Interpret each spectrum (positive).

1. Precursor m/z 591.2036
  mz:368.1221 int:1.00 (C19H21NaO6+•)
  mz:527.1518 int:0.83
  mz:591.2059 int:0.69 (C27H36NaO13+ (precursor))
  mz:350.1115 int:0.40 (C19H19NaO5+•)
  mz:369.1322 int:0.27
  mz:338.1125 int:0.14 (C18H19NaO5+•)
  mz:559.1804 int:0.11 (C26H32NaO12+ (CH4O lost))
  mz:368.1655 int:0.07
  mz:383.8533 int:0.05
  mz:245.0604 int:0.04
  mz:260.7479 int:0.04
  mz:188.8236 int:0.04
  mz:182.0188 int:0.04
  mz:55.9286 int:0.03
Assignment: Likely formula C27H36O13 ([M+Na]+, ion C27H36NaO13+). A better scan would help confirm this. It comes off at 4.2 min.
Possible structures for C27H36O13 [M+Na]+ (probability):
0.16 COc1cc(C(=O)C(CO)Oc2c(OC)cc(CCCO)cc2OC)ccc1OC1OC(CO)C(O)C(O)C1O (in silico)
0.84 not listed

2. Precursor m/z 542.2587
  mz:137.0593 int:1.00 (C8H9O2+)
  mz:327.1593 int:0.62
  mz:163.0751 int:0.53 (C10H11O2+)
  mz:295.1326 int:0.50 (C19H19O3+)
  mz:133.0644 int:0.30 (C9H9O+)
  mz:203.1063 int:0.15 (C13H15O2+)
  mz:151.0752 int:0.11 (C9H11O2+)
  mz:263.1074 int:0.08 (C18H15O2+)
  mz:456.8748 int:0.08
  mz:255.0618 int:0.07
  mz:118.1310 int:0.07
Assignment: Tentatively Secoisolariciresinol monoglucoside, COc1cc(CC(CO)C(COC2OC(CO)C(O)C(O)C2O)Cc2ccc(O)c(OC)c2)ccc1O or a related isomer (C26H36O11, [M+NH4]+). It comes off at 4.2 min.
Possible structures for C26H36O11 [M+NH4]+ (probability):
0.53 Secoisolariciresinol monoglucoside, COc1cc(CC(CO)C(COC2OC(CO)C(O)C(O)C2O)Cc2ccc(O)c(OC)c2)ccc1O
0.10 COc1cc(CC(CO)C(CO)Cc2ccc(OC3OC(CO)C(O)C(O)C3O)c(OC)c2)ccc1O
0.37 not listed

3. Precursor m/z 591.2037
  mz:368.1225 int:1.00 (C19H21NaO6+•)
  mz:591.2050 int:0.75 (C27H36NaO13+ (precursor))
  mz:527.1526 int:0.74
  mz:350.1121 int:0.29 (C19H19NaO5+•)
  mz:369.1306 int:0.24 (C19H22NaO6+)
  mz:338.1118 int:0.13 (C18H19NaO5+•)
  mz:559.1768 int:0.11 (C26H32NaO12+ (CH4O lost))
  mz:182.0175 int:0.04
  mz:245.0612 int:0.04
  mz:351.9815 int:0.04
  mz:198.9804 int:0.03
  mz:73.0503 int:0.03
  mz:228.2880 int:0.03
Assignment: Likely formula C27H36O13 ([M+Na]+, ion C27H36NaO13+). A better scan would help confirm this. It comes off at 4.2 min.
Possible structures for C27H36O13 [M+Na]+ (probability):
0.37 Guaiacylglycerol beta-sinapyl ether 7-O-glucoside, COc1cc(C(OC2OC(CO)C(O)C(O)C2O)C(CO)Oc2c(OC)cc(C=CCO)cc2OC)ccc1O
0.11 COc1cc(C=CCO)ccc1OC(CO)C(OC1OC(CO)C(O)C(O)C1O)c1cc(OC)c(O)c(OC)c1
0.05 Citrusin B, COc1cc(C(O)C(CO)Oc2c(OC)cc(C=CCO)cc2OC)ccc1OC1OC(CO)C(O)C(O)C1O
0.47 not listed

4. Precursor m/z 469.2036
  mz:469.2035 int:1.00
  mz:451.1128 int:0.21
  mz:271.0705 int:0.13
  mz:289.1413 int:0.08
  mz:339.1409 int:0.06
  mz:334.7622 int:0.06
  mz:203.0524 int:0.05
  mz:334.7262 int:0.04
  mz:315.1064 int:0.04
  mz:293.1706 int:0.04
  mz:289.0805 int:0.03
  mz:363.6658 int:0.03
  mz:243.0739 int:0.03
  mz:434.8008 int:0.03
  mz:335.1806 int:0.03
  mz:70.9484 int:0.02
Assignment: Ion formula C21H34NaO10+; adduct and structure open. A better scan would help confirm this. It comes off at 4.3 min.

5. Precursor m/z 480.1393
  mz:318.1079 int:1.00 (C15H16N3O5+ (C9H6O3 lost))
  mz:300.0976 int:0.95 (C15H14N3O4+ (C9H8O4 lost))
  mz:163.0388 int:0.67 (C9H7O3+)
  mz:282.0868 int:0.61 (C15H12N3O3+ (C9H10O5 lost))
  mz:256.1077 int:0.56 (C14H14N3O2+)
  mz:272.1024 int:0.49 (C14H14N3O3+)
  mz:254.0918 int:0.31 (C14H12N3O2+)
  mz:267.0628 int:0.10 (C14H9N3O3+•)
  mz:241.0850 int:0.10 (C15H13O3+)
  mz:480.1392 int:0.09 (C24H22N3O8+ (precursor))
  mz:258.0865 int:0.07 (C13H12N3O3+)
  mz:334.7512 int:0.05
  mz:109.0638 int:0.04 (C7H9O+)
  mz:334.7878 int:0.04
  mz:240.0742 int:0.03
  mz:250.0613 int:0.03
  mz:255.0746 int:0.03
  mz:228.0757 int:0.03
Assignment: Tentative composition C24H22N3O8+. It comes off at 4.3 min.

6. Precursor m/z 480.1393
  mz:318.1081 int:1.00 (C15H16N3O5+ (C9H6O3 lost))
  mz:300.0976 int:0.88 (C15H14N3O4+ (C9H8O4 lost))
  mz:163.0387 int:0.64 (C9H7O3+)
  mz:272.1026 int:0.61 (C14H14N3O3+)
  mz:282.0865 int:0.59 (C15H12N3O3+ (C9H10O5 lost))
  mz:256.1077 int:0.55 (C14H14N3O2+)
  mz:254.0921 int:0.27 (C14H12N3O2+)
  mz:480.1391 int:0.12 (C24H22N3O8+ (precursor))
  mz:241.0845 int:0.12
  mz:267.0630 int:0.10
  mz:258.0874 int:0.07 (C13H12N3O3+)
  mz:318.1453 int:0.06
  mz:81.0453 int:0.05 (C4H5N2+)
  mz:233.1529 int:0.04
  mz:251.0675 int:0.04
  mz:133.0707 int:0.03
  mz:81.0407 int:0.03
  mz:99.0058 int:0.03
Assignment: Tentative composition C24H22N3O8+. It comes off at 4.3 min.

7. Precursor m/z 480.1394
  mz:318.1079 int:1.00 (C15H16N3O5+ (C9H6O3 lost))
  mz:300.0976 int:0.85 (C15H14N3O4+ (C9H8O4 lost))
  mz:163.0387 int:0.82 (C9H7O3+)
  mz:282.0869 int:0.65 (C15H12N3O3+ (C9H10O5 lost))
  mz:256.1076 int:0.54 (C14H14N3O2+)
  mz:272.1023 int:0.50 (C14H14N3O3+)
  mz:254.0916 int:0.23 (C14H12N3O2+)
  mz:267.0630 int:0.14 (C14H9N3O3+•)
  mz:480.1393 int:0.11 (C24H22N3O8+ (precursor))
  mz:241.0828 int:0.08 (C10H13N2O5+)
  mz:81.0453 int:0.05 (C4H5N2+)
  mz:240.0763 int:0.04
  mz:228.0764 int:0.03
  mz:300.3413 int:0.03
  mz:219.1738 int:0.03
  mz:109.0635 int:0.03
  mz:251.0686 int:0.03
  mz:394.1984 int:0.02
Assignment: Tentative composition C24H22N3O8+. It comes off at 4.3 min.

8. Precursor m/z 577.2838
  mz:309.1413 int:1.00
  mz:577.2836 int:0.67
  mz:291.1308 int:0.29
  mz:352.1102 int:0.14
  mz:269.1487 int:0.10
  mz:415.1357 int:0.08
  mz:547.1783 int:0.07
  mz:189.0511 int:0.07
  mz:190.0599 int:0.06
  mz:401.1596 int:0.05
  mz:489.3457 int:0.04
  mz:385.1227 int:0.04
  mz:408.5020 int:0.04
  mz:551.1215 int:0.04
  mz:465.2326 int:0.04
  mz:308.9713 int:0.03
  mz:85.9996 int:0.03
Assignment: Tentative composition C27H45O13+. A better scan would help confirm this. Some main peaks are unassigned, so the spectrum may be mixed. It comes off at 4.3 min.

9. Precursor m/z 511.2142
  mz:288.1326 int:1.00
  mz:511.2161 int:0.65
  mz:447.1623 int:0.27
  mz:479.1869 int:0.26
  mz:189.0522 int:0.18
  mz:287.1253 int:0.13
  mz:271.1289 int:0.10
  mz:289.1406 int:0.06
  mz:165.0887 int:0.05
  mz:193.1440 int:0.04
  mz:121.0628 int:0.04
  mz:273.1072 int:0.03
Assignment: Candidate ion formulas, none certain: C23H36NaO11+ (score 0.29, explains 96%). Losses from the precursor: CH4O to 479.1869. It comes off at 4.3 min.

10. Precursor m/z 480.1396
  mz:318.1078 int:1.00 (C15H16N3O5+ (C9H6O3 lost))
  mz:300.0974 int:0.73 (C15H14N3O4+ (C9H8O4 lost))
  mz:163.0388 int:0.54 (C9H7O3+)
  mz:272.1022 int:0.51 (C14H14N3O3+)
  mz:282.0866 int:0.45 (C15H12N3O3+ (C9H10O5 lost))
  mz:256.1076 int:0.44 (C14H14N3O2+)
  mz:254.0919 int:0.19 (C14H12N3O2+)
  mz:241.0842 int:0.10
  mz:267.0635 int:0.10
  mz:480.1345 int:0.10 (C24H22N3O8+ (precursor))
  mz:258.0867 int:0.05 (C13H12N3O3+)
  mz:81.0452 int:0.04
  mz:240.0779 int:0.03
  mz:145.0283 int:0.03
  mz:286.0825 int:0.03
  mz:272.1302 int:0.03
  mz:474.1941 int:0.03
  mz:255.0765 int:0.03
Assignment: Tentative composition C24H22N3O8+. It comes off at 4.3 min.

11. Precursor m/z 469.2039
  mz:469.2038 int:1.00 (C21H34NaO10+ (precursor))
  mz:203.0524 int:0.14 (C6H12NaO6+)
  mz:405.1519 int:0.12
  mz:451.1914 int:0.09 (C21H32NaO9+ (H2O lost))
  mz:451.1148 int:0.08
  mz:243.0768 int:0.05
  mz:437.1750 int:0.04
  mz:289.0815 int:0.04
  mz:247.1297 int:0.03 (C13H20NaO3+)
  mz:339.1411 int:0.02 (C15H24NaO7+ (C6H10O3 lost))
  mz:334.7397 int:0.02
  mz:271.0712 int:0.02
  mz:275.1607 int:0.02 (C15H24NaO3+ (C6H10O7 lost))
  mz:334.7748 int:0.02
  mz:293.1706 int:0.02 (C15H26NaO4+ (C6H8O6 lost))
  mz:163.0390 int:0.02 (C9H7O3+)
  mz:451.2515 int:0.02
  mz:229.0614 int:0.01
Assignment: Likely formula C21H34O10 ([M+Na]+, ion C21H34NaO10+). It comes off at 4.3 min.

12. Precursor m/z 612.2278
  mz:317.1378 int:1.00 (C18H21O5+)
  mz:299.1273 int:0.21 (C18H19O4+)
  mz:304.0521 int:0.16
  mz:151.0754 int:0.16 (C9H11O2+)
  mz:137.0598 int:0.15 (C8H9O2+)
  mz:127.0388 int:0.15 (C6H7O3+)
  mz:329.1372 int:0.14 (C19H21O5+)
  mz:85.0290 int:0.13 (C4H5O2+)
  mz:303.0495 int:0.13 (C15H11O7+)
  mz:383.1479 int:0.11 (C22H23O6+)
  mz:163.0750 int:0.10 (C10H11O2+)
  mz:297.1124 int:0.09 (C18H17O4+)
  mz:273.1121 int:0.09 (C16H17O4+)
  mz:145.0492 int:0.09 (C6H9O4+)
  mz:105.0184 int:0.09 (C3H5O4+)
  mz:341.1373 int:0.09 (C20H21O5+)
  mz:407.1490 int:0.07
  mz:175.0753 int:0.07 (C11H11O2+)
Assignment: Tentative composition C28H38NO14+. It comes off at 4.3 min.

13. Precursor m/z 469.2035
  mz:469.2059 int:1.00 (C21H34NaO10+ (precursor))
  mz:451.1125 int:0.22
  mz:203.0522 int:0.13 (C6H12NaO6+)
  mz:243.0765 int:0.12
  mz:451.1946 int:0.08 (C21H32NaO9+ (H2O lost))
  mz:289.0822 int:0.08
  mz:405.1521 int:0.06
  mz:275.1620 int:0.06 (C15H24NaO3+ (C6H10O7 lost))
  mz:271.0698 int:0.04
  mz:163.0390 int:0.04 (C9H7O3+)
  mz:433.1867 int:0.03
  mz:293.1712 int:0.03 (C15H26NaO4+ (C6H8O6 lost))
  mz:229.0608 int:0.03
  mz:461.5341 int:0.02
  mz:166.0455 int:0.02
  mz:411.1638 int:0.02
  mz:306.6715 int:0.02
  mz:226.0181 int:0.02
Assignment: Likely formula C21H34O10 ([M+Na]+, ion C21H34NaO10+). It comes off at 4.4 min.

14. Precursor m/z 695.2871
  mz:695.2874 int:1.00 (C32H48NaO15+ (precursor))
  mz:347.0941 int:0.75 (C12H20NaO10+)
  mz:371.1818 int:0.14 (C20H28NaO5+)
  mz:329.0858 int:0.02
  mz:421.0179 int:0.02
  mz:291.7177 int:0.02
Assignment: Tentative composition C32H48NaO15+. It comes off at 4.4 min.

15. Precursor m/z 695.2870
  mz:695.2877 int:1.00 (C32H48NaO15+ (precursor))
  mz:347.0945 int:0.66 (C12H20NaO10+)
  mz:371.1789 int:0.11 (C29H23+)
  mz:586.0490 int:0.06
  mz:142.1348 int:0.05
  mz:95.0629 int:0.05
Assignment: Tentative composition C32H48NaO15+. It comes off at 4.4 min.

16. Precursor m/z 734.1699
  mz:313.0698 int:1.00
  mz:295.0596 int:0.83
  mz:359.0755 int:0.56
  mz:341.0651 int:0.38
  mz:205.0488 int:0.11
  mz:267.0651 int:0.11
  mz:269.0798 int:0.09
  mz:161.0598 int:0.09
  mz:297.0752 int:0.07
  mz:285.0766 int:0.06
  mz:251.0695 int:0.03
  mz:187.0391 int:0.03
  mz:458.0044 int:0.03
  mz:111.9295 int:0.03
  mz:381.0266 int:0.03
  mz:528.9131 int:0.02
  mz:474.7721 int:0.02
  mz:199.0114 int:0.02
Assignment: Candidate ion formulas, none certain: C40H32NO11S+ (score 0.38, explains 91%); C36H32NO16+ (score 0.18, explains 88%). It comes off at 4.5 min.

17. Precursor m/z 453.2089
  mz:453.2106 int:1.00 (C21H34NaO9+ (precursor))
  mz:325.1255 int:0.16 (C14H22NaO7+ (C7H12O2 lost))
  mz:339.1410 int:0.16 (C15H24NaO7+ (C6H10O2 lost))
  mz:327.1417 int:0.13
  mz:332.1940 int:0.07 (C18H29NaO4+•)
  mz:277.1777 int:0.07 (C15H26NaO3+ (C6H8O6 lost))
  mz:299.1095 int:0.06 (C12H20NaO7+ (C9H14O2 lost))
  mz:334.7641 int:0.04
  mz:334.7988 int:0.04
  mz:203.0529 int:0.03 (C6H12NaO6+)
  mz:334.8436 int:0.03
  mz:191.0690 int:0.03 (C11H11O3+)
  mz:204.1597 int:0.02
  mz:135.8641 int:0.02
  mz:86.0911 int:0.02
Assignment: Likely formula C21H34O9 ([M+Na]+, ion C21H34NaO9+). A better scan would help confirm this. It comes off at 4.5 min.

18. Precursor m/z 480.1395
  mz:272.1024 int:1.00 (C14H14N3O3+)
  mz:318.1078 int:0.96 (C15H16N3O5+ (C9H6O3 lost))
  mz:480.1380 int:0.53 (C24H22N3O8+ (precursor))
  mz:163.0386 int:0.35 (C9H7O3+)
  mz:282.0870 int:0.11 (C15H12N3O3+ (C9H10O5 lost))
  mz:300.0959 int:0.07 (C15H14N3O4+ (C9H8O4 lost))
  mz:256.1067 int:0.06 (C14H14N3O2+)
  mz:258.0860 int:0.04 (C13H12N3O3+)
  mz:159.0907 int:0.03
  mz:289.1347 int:0.02
Assignment: Tentative composition C24H22N3O8+. It comes off at 4.5 min.

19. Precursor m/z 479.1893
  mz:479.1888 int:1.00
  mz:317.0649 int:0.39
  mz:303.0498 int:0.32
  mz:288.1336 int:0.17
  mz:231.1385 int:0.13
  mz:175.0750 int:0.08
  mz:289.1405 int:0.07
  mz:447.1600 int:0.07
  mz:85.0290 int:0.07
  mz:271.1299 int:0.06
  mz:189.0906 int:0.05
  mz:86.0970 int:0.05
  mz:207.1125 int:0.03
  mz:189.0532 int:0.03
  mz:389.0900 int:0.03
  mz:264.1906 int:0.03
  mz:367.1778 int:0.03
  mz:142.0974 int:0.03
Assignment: Low-mass fragments fit 86.0970 C5H12N+, 85.0290 C4H5O2+. It comes off at 4.6 min.

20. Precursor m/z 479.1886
  mz:479.1885 int:1.00 (C22H32NaO10+ (precursor))
  mz:303.0499 int:0.25
  mz:288.1323 int:0.17 (C15H21NaO4+•)
  mz:317.0659 int:0.14
  mz:231.1374 int:0.12 (C15H19O2+)
  mz:289.1402 int:0.10 (C15H22NaO4+ (C7H10O6 lost))
  mz:429.1514 int:0.08
  mz:271.1302 int:0.06 (C15H20NaO3+)
  mz:447.1625 int:0.05 (C21H28NaO9+ (CH4O lost))
  mz:253.1189 int:0.04 (C15H18NaO2+)
  mz:334.7710 int:0.04
  mz:334.8056 int:0.03
  mz:270.1259 int:0.03
  mz:189.0898 int:0.03 (C12H13O2+)
  mz:351.3949 int:0.02
  mz:308.9975 int:0.02
  mz:85.0286 int:0.02 (C4H5O2+)
  mz:206.0055 int:0.02
Assignment: Likely formula C22H32O10 ([M+Na]+, ion C22H32NaO10+). It comes off at 4.6 min.

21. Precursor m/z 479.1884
  mz:479.1883 int:1.00 (C22H32NaO10+ (precursor))
  mz:288.1326 int:0.27 (C15H21NaO4+•)
  mz:289.1403 int:0.16 (C15H22NaO4+ (C7H10O6 lost))
  mz:303.0492 int:0.10
  mz:231.1377 int:0.05 (C15H19O2+)
  mz:317.0648 int:0.05
  mz:447.1615 int:0.04 (C21H28NaO9+ (CH4O lost))
  mz:429.1522 int:0.04
  mz:461.1760 int:0.03 (C22H30NaO9+ (H2O lost))
  mz:271.1295 int:0.02 (C15H20NaO3+)
  mz:270.1217 int:0.02
  mz:175.0753 int:0.01 (C11H11O2+)
  mz:461.2396 int:0.01
  mz:134.9483 int:0.01
  mz:213.1246 int:0.01
  mz:149.1807 int:0.01
  mz:141.0161 int:0.01
  mz:59.0027 int:0.01
Assignment: Likely formula C22H32O10 ([M+Na]+, ion C22H32NaO10+). It comes off at 4.6 min.

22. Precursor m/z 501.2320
  mz:177.0543 int:1.00 (C10H9O3+)
  mz:253.1796 int:0.49 (C15H25O3+)
  mz:501.2298 int:0.22 (C24H37O11+ (precursor))
  mz:235.1685 int:0.14 (C15H23O2+)
  mz:317.0837 int:0.11
  mz:393.4162 int:0.07
  mz:145.0285 int:0.06 (C9H5O2+)
  mz:127.0387 int:0.06 (C6H7O3+)
  mz:455.3153 int:0.06
  mz:195.1366 int:0.06
  mz:329.0663 int:0.05
  mz:76.8852 int:0.05
  mz:100.0561 int:0.05
  mz:150.0420 int:0.04
  mz:55.9575 int:0.04
Assignment: Tentative composition C24H37O11+. A better scan would help confirm this. It comes off at 4.6 min.

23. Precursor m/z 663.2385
  mz:325.1386 int:1.00 (C15H21N2O6+)
  mz:177.0543 int:0.70 (C10H9O3+)
  mz:307.1292 int:0.45 (C15H19N2O5+)
  mz:191.0808 int:0.31 (C10H11N2O2+)
  mz:339.1068 int:0.07 (C16H19O8+)
  mz:402.9580 int:0.05
  mz:393.9372 int:0.05
  mz:276.0338 int:0.05 (C9H10NO9+)
Assignment: Likely formula C31H38N2O14 ([M+H]+, ion C31H39N2O14+). It comes off at 4.6 min.

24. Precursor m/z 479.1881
  mz:479.1882 int:1.00 (C22H32NaO10+ (precursor))
  mz:288.1326 int:0.26 (C15H21NaO4+•)
  mz:289.1405 int:0.17 (C15H22NaO4+ (C7H10O6 lost))
  mz:303.0500 int:0.07
  mz:317.0659 int:0.04
  mz:447.1634 int:0.03 (C21H28NaO9+ (CH4O lost))
  mz:461.1761 int:0.02 (C22H30NaO9+ (H2O lost))
  mz:271.1302 int:0.02 (C15H20NaO3+)
  mz:231.1376 int:0.02 (C15H19O2+)
  mz:334.7874 int:0.02
  mz:429.1521 int:0.01
  mz:270.1215 int:0.01
  mz:334.8212 int:0.01
  mz:423.1067 int:0.01
  mz:82.9393 int:0.01
  mz:97.9618 int:0.01
  mz:52.9832 int:0.01
  mz:289.1693 int:0.01
Assignment: Likely formula C22H32O10 ([M+Na]+, ion C22H32NaO10+). It comes off at 4.6 min.

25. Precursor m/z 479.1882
  mz:479.1884 int:1.00 (C22H32NaO10+ (precursor))
  mz:288.1326 int:0.29 (C15H21NaO4+•)
  mz:289.1405 int:0.17 (C15H22NaO4+ (C7H10O6 lost))
  mz:303.0504 int:0.06
  mz:461.1771 int:0.05 (C22H30NaO9+ (H2O lost))
  mz:317.0659 int:0.04
  mz:447.1640 int:0.03 (C21H28NaO9+ (CH4O lost))
  mz:231.1375 int:0.03 (C15H19O2+)
  mz:271.1299 int:0.02 (C15H20NaO3+)
  mz:213.1282 int:0.02 (C15H17O+)
  mz:137.0601 int:0.01 (C8H9O2+)
  mz:429.1511 int:0.01
  mz:284.9375 int:0.01
  mz:231.0493 int:0.01
  mz:287.1234 int:0.01
  mz:85.0289 int:0.01
  mz:92.1039 int:0.01
  mz:224.8178 int:0.01
Assignment: Likely formula C22H32O10 ([M+Na]+, ion C22H32NaO10+). It comes off at 4.6 min.

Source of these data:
Source: Thymus praecox
Mass spectrometer: Orbitrap Fusion
Sample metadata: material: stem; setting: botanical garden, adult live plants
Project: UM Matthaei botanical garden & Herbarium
Keywords: Plant peptides
MassIVE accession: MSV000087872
